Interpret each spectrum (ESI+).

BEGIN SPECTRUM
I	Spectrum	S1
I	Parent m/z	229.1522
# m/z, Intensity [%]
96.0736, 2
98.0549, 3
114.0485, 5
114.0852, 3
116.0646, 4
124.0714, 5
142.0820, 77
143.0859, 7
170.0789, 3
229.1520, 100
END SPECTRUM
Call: Tentative composition C11H21N2O3+. This scan alone may not settle the call. Retention time: 0.4 min.

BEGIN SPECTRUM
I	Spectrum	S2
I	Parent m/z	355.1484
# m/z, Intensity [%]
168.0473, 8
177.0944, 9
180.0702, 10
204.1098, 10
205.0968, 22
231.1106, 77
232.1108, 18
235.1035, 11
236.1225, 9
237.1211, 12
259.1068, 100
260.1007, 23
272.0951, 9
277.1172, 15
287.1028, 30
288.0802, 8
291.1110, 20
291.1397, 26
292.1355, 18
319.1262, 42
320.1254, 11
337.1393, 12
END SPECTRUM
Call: Precursor loses H2O to 337.1393, 2 H2O to 319.1262. Retention time: 3.0 min.

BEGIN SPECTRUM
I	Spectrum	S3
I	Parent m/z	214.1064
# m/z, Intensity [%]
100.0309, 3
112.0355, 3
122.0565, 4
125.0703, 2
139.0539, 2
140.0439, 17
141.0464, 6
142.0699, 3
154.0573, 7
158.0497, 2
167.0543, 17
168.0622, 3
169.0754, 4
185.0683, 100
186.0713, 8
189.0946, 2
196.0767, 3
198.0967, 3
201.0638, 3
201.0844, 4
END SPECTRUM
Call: Tentative composition C10H16NO4+. This ion alone may not settle the call. Estimated probability 0.61. Retention time: 2.7 min.

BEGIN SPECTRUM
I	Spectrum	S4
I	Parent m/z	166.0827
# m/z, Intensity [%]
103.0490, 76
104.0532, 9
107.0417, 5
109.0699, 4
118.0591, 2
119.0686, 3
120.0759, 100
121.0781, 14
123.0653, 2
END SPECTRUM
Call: By mass alone: 103.0490 C3H7N2O2+. Ranked ion formulas (unconfirmed): C4H12N3O4+ (51% of fragment height). Retention time: 0.4 min.

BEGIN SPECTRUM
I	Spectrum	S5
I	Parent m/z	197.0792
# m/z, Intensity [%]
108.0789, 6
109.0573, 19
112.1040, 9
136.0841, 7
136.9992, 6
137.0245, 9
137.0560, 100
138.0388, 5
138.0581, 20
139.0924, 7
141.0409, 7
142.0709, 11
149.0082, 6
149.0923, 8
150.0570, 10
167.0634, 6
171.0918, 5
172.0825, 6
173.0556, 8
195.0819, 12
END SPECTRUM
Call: Ion formula C10H13O4+; adduct and structure open. This scan alone may not settle the call. Some main peaks are unassigned, so the spectrum may be mixed. Retention time: 2.8 min.

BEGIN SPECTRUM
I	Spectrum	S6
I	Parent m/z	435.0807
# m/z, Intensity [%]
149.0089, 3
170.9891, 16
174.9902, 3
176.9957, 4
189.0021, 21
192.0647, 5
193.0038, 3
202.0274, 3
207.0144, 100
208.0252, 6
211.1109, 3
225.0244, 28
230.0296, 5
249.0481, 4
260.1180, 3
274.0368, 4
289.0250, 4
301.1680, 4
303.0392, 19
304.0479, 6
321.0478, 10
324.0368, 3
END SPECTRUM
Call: Reads as metal adduct ion. This scan alone may not settle the call. Estimated probability 0.70. Retention time: 0.7 min.

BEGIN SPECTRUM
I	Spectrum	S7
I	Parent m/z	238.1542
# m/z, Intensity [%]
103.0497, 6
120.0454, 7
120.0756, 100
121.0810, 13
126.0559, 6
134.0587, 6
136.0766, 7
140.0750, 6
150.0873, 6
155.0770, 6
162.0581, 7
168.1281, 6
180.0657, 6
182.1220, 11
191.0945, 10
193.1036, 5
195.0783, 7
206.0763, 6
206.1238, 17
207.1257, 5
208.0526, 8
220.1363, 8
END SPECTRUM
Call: By mass alone: 126.0559 C6H8NO2+. Ranked ion formulas (unconfirmed): C12H20N3O2+ (41% of fragment height). Retention time: 3.0 min.

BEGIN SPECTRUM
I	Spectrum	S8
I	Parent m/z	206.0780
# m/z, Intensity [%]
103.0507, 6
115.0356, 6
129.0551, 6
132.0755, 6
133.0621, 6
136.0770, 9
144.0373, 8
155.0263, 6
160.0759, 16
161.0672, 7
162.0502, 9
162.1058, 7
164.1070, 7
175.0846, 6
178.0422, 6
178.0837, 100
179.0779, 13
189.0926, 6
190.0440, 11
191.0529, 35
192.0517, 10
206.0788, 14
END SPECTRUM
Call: Tentative composition C9H13NNaO3+. This ion alone may not settle the call. Estimated probability 0.89. Retention time: 2.5 min.
Peak formulas, by exact mass: 206.0788: C9H13NNaO3+ (precursor) | 178.0837: C8H13NNaO2+ | 136.0770: C8H10NO+ | 133.0621: C7H10NaO+ | 129.0551: C6H9O3+ | 115.0356: C3H8NaO3+

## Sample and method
Source given for the study: animalia
MS platform: maXis
Preparation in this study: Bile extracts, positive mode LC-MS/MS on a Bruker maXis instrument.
Material: bile
Method: positive mode LC-MS/MS, maXis
Data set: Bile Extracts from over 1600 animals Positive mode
